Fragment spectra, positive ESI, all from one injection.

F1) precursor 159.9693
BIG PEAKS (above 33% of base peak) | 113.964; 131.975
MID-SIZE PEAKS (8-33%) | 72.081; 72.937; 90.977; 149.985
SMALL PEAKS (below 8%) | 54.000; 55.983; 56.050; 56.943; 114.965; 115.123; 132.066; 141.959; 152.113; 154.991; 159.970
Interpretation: Likely inorganic or metal-containing ion. Estimated probability 0.80. Eluted at 5.5 min.

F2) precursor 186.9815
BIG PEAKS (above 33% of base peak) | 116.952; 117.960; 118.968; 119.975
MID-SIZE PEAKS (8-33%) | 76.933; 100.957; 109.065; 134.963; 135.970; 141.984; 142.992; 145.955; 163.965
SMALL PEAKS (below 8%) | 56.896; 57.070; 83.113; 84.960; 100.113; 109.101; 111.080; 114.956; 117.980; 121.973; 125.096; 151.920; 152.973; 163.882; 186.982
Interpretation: Likely inorganic or metal-containing ion. Estimated probability 0.80. Eluted at 5.6 min.

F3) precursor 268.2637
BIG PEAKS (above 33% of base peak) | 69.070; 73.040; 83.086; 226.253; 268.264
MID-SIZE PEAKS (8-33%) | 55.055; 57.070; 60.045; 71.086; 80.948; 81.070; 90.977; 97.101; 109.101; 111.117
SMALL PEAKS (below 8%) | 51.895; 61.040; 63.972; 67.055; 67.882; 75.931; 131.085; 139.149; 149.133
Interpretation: Tentative composition C17H34NO+. The call may need more than this one scan. Estimated probability 0.83. Eluted at 5.6 min.
Peak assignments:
  55.055: C4H7+
  57.070: C4H9+
  60.045: C2H6NO+
  67.055: C5H7+
  69.070: C5H9+ loss of C12H25NO
  71.086: C5H11+ loss of C12H23NO
  81.070: C6H9+ loss of C11H25NO
  83.086: C6H11+ loss of C11H23NO
  97.101: C7H13+ loss of C10H21NO
  109.101: C8H13+ loss of C9H21NO
  111.117: C8H15+ loss of C9H19NO
  139.149: C10H19+ loss of C7H15NO
  226.253: C15H32N+ loss of C2H2O
  268.264: C17H34NO+ precursor

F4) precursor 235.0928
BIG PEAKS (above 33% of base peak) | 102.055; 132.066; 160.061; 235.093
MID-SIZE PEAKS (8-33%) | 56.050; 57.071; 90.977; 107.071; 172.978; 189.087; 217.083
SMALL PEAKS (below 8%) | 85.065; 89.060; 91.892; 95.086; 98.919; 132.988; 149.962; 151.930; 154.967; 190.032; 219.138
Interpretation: Tentatively Ethylenediaminetriacetic acid, O=C(O)CNCCN(CC(=O)O)CC(=O)O (C8H14N2O6, [M+H]+). Class: Carboxylic acids and derivatives. Estimated probability 0.68. Eluted at 5.7 min.
Peak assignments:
  56.050: C3H6N+ loss of C5H9NO6
  57.071: C4H9+ loss of C4H6N2O6
  85.065: C5H9O+ loss of C3H6N2O5
  89.060: C4H9O2+ loss of C4H6N2O4
  95.086: C7H11+ loss of CH4N2O6
  102.055: C4H8NO2+ loss of C4H7NO4
  107.071: C4H11O3+ loss of C4H4N2O3
  132.066: C5H10NO3+ loss of C3H5NO3
  132.988: C2HN2O5+ loss of C6H14O
  160.061: C6H10NO4+ loss of C2H5NO2
  189.087: C7H13N2O4+ loss of CH2O2
  217.083: C8H13N2O5+ loss of H2O
  235.093: C8H15N2O6+ precursor
Possible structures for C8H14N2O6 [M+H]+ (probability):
  0.68 Ethylenediaminetriacetic acid, O=C(O)CNCCN(CC(=O)O)CC(=O)O
  0.32 something else

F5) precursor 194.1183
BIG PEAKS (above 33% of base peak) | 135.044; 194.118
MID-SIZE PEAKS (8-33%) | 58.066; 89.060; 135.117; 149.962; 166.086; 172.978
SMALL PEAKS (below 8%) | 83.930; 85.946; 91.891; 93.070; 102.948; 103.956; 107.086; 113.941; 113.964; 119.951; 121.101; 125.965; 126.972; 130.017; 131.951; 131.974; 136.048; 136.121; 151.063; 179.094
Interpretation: Tentative composition C11H16NO2+. Estimated probability 0.62. Eluted at 5.7 min.
Peak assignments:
  58.066: C3H8N+ loss of C8H8O2
  93.070: C7H9+ loss of C4H7NO2
  107.086: C8H11+ loss of C3H5NO2
  121.101: C9H13+ loss of C2H3NO2
  135.044: C8H7O2+ loss of C3H9N
  135.117: C10H15+ loss of CHNO2
  151.063: C8H9NO2+•
  166.086: C9H12NO2+ loss of C2H4
  179.094: C10H13NO2+•
  194.118: C11H16NO2+ precursor
Possible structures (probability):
  0.34 (3-carboxyphenyl)methyl-trimethylazanium, C[N+](C)(C)Cc1cccc(C(=O)O)c1 as [M]+
  0.12 (4-carboxyphenyl)methyl-trimethylazanium, C[N+](C)(C)Cc1ccc(C(=O)O)cc1 as [M]+
  0.05 1,3-Benzodioxolylbutanamine, CCC(N)Cc1ccc2c(c1)OCO2 as [M+H]+
  0.49 something else

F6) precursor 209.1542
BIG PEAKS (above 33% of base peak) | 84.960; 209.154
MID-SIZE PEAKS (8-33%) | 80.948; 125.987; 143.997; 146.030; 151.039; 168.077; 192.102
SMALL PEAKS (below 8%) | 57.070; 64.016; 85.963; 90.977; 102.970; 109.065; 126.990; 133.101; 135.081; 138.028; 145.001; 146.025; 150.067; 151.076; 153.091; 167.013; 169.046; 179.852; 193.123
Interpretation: Tentative composition C13H21O2+. The call may need more than this one scan. Some main peaks are unassigned, so the spectrum may be mixed. Eluted at 5.7 min.

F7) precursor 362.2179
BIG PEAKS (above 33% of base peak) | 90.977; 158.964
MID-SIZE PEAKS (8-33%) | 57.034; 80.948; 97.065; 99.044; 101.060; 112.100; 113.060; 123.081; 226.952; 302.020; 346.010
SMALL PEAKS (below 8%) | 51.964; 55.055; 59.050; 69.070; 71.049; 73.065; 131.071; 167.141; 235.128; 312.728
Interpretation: Tentative composition C17H32NO7+. A better scan would help confirm this. Some main peaks are unassigned, so the spectrum may be mixed. Eluted at 5.7 min.

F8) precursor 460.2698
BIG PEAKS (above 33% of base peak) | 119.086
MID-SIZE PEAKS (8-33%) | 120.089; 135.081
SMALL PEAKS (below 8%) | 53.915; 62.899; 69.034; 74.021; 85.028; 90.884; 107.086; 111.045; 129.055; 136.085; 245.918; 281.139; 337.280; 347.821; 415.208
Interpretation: Low-mass fragments fit 135.081 C9H11O+, 119.086 C9H11+, 69.034 C4H5O+. No formula scored well. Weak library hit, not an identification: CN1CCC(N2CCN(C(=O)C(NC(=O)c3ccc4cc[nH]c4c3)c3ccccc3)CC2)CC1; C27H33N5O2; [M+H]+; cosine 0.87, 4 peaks. Eluted at 5.6 min.

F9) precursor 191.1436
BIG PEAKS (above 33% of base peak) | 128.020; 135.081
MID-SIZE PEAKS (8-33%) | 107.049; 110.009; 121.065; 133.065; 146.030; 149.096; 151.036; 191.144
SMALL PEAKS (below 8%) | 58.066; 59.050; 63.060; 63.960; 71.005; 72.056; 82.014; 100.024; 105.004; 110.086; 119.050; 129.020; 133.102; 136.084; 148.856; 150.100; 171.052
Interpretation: Tentative composition C13H19O+. The call may need more than this one scan. Some main peaks are unassigned, so the spectrum may be mixed. Eluted at 5.7 min.

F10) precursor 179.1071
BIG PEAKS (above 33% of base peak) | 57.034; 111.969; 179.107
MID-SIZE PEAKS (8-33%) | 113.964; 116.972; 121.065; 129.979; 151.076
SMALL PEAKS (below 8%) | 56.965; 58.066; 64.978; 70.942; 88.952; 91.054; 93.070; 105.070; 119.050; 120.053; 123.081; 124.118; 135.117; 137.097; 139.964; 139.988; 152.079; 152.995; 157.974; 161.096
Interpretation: Tentative composition C11H15O2+. Estimated probability 0.68. Eluted at 5.6 min.
Peak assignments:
  57.034: C3H5O+ loss of C8H10O
  119.050: C8H7O+ loss of C3H8O
  121.065: C8H9O+ loss of C3H6O
  123.081: C8H11O+ loss of C3H4O
  135.117: C10H15+ loss of CO2
  137.097: C9H13O+ loss of C2H2O
  151.076: C9H11O2+ loss of C2H4
  161.096: C11H13O+ loss of H2O
  179.107: C11H15O2+ precursor

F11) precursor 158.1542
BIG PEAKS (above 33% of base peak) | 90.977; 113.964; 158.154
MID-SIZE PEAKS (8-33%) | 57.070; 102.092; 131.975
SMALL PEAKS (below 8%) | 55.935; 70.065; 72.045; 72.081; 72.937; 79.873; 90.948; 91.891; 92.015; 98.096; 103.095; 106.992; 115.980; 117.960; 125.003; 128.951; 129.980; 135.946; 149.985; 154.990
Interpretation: C9H20NO+; most likely C9H19NO as [M+H]+. No structure assigned. Eluted at 5.6 min.

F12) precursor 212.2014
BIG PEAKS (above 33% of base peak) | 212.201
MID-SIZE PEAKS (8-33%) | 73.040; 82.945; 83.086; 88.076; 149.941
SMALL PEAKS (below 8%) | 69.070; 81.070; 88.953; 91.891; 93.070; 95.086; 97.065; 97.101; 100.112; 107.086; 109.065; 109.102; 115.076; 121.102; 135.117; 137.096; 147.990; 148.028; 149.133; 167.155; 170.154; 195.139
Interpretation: Tentative composition C13H26NO+. Estimated probability 0.86. Eluted at 5.8 min.
Peak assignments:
  69.070: C5H9+ loss of C8H17NO
  81.070: C6H9+ loss of C7H17NO
  83.086: C6H11+ loss of C7H15NO
  88.076: C4H10NO+ loss of C9H16
  93.070: C7H9+ loss of C6H17NO
  95.086: C7H11+ loss of C6H15NO
  97.065: C6H9O+ loss of C7H17N
  97.101: C7H13+ loss of C6H13NO
  100.112: C6H14N+ loss of C7H12O
  107.086: C8H11+ loss of C5H15NO
  109.065: C7H9O+ loss of C6H17N
  109.102: C8H13+ loss of C5H13NO
  135.117: C10H15+ loss of C3H11NO
  149.133: C11H17+ loss of C2H9NO
  170.154: C10H20NO+ loss of C3H6
  212.201: C13H26NO+ precursor
Possible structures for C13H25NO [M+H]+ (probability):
  0.07 N-Ethyl-4-menthane-3-carboxamide, CCNC(=O)C1CC(C)CCC1C(C)C
  0.04 9-cyclobutylnonanamide, NC(=O)CCCCCCCCC1CCC1
  0.89 something else

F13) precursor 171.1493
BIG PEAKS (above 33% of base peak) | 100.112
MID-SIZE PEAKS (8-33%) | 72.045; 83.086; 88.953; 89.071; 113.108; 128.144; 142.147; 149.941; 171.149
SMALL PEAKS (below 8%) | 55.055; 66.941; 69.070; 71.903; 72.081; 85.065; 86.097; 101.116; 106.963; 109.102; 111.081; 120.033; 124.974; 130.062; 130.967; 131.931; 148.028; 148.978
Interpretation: C9H19N2O+; most likely C9H18N2O as [M+H]+. No structure assigned. Estimated probability 0.82. Eluted at 5.6 min.
Peak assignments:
  55.055: C4H7+ loss of C5H12N2O
  69.070: C5H9+ loss of C4H10N2O
  72.045: C3H6NO+ loss of C6H13N
  72.081: C4H10N+ loss of C5H9NO
  83.086: C6H11+ loss of C3H8N2O
  89.071: C3H9N2O+ loss of C6H10
  100.112: C6H14N+ loss of C3H5NO
  109.102: C8H13+ loss of CH6N2O
  111.081: C7H11O+ loss of C2H8N2
  113.108: C6H13N2+ loss of C3H6O
  128.144: C8H18N+ loss of HNCO
  171.149: C9H19N2O+ precursor

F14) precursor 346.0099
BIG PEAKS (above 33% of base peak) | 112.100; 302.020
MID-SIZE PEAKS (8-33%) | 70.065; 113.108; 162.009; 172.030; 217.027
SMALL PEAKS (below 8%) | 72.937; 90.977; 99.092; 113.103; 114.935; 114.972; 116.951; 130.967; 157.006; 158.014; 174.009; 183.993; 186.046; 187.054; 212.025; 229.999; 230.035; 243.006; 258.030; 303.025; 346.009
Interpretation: Precursor loses CO2 to 302.020. Low-mass fragments fit 113.108 C6H13N2+, 99.092 C5H11N2+, 70.065 C4H8N+. No formula scored well. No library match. Eluted at 5.6 min.

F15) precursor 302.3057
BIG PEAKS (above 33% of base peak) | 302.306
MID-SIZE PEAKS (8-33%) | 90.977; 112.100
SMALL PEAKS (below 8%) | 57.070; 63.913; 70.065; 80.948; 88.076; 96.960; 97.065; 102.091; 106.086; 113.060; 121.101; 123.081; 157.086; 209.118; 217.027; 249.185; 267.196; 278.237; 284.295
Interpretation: Composition C18H40NO2+; not identified further. Eluted at 5.5 min.

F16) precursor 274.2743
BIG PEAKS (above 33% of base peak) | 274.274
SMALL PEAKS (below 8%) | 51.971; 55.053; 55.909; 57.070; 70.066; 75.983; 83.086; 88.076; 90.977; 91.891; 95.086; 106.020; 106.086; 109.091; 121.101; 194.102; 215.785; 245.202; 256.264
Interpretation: Composition C16H36NO2+; not identified further. Estimated probability 0.98. Eluted at 5.6 min.
Peak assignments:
  57.070: C4H9+
  70.066: C4H8N+
  83.086: C6H11+ loss of C10H25NO2
  88.076: C4H10NO+ loss of C12H26O
  95.086: C7H11+ loss of C9H25NO2
  106.086: C4H12NO2+ loss of C12H24
  121.101: C9H13+ loss of C7H23NO2
  256.264: C16H34NO+ loss of H2O
  274.274: C16H36NO2+ precursor
Possible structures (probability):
  0.39 Lauryldiethanolamine, CCCCCCCCCCCCN(CCO)CCO as [M+H]+
  0.13 Palmitic acid, CCCCCCCCCCCCCCCC(=O)O as [M+NH4]+
  0.03 Methyl pentadecanoate, CCCCCCCCCCCCCCC(=O)OC as [M+NH4]+
  0.45 something else

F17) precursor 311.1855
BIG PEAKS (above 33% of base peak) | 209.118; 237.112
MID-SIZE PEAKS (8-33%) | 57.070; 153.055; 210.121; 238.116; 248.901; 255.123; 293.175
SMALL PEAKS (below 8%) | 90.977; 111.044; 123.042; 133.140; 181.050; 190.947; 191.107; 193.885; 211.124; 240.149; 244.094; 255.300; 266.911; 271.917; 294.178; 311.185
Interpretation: C17H27O5+; most likely C17H26O5 as [M+H]+. No structure assigned. Estimated probability 0.81. Eluted at 5.6 min.
Peak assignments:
  57.070: C4H9+
  153.055: C8H9O3+ loss of C9H18O2
  181.050: C9H9O4+ loss of C8H18O
  209.118: C12H17O3+ loss of C5H10O2
  237.112: C13H17O4+ loss of C4H10O
  255.123: C13H19O5+ loss of C4H8
  293.175: C17H25O4+ loss of H2O
  311.185: C17H27O5+ precursor

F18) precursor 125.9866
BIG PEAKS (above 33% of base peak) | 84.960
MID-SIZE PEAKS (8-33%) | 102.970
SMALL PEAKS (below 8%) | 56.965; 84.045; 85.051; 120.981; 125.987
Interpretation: Likely calcium adduct ion: CaC3H4NO2+. Estimated probability 0.65. Eluted at 5.5 min.

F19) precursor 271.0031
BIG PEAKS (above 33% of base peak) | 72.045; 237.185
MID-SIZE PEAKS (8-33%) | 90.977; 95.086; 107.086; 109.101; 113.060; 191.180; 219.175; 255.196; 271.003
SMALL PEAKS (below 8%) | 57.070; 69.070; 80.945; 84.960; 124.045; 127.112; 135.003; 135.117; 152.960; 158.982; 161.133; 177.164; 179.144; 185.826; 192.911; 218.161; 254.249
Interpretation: C10H11N2OS3+; most likely C10H10N2OS3 as [M+H]+. No structure assigned. Some main peaks are unassigned, so the spectrum may be mixed. Eluted at 5.6 min.

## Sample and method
Species: Rattus norvegicus
Instrument: Q Exactive
Run details: sex: male
Dataset: Nicotine Feeding Response Metabolomics
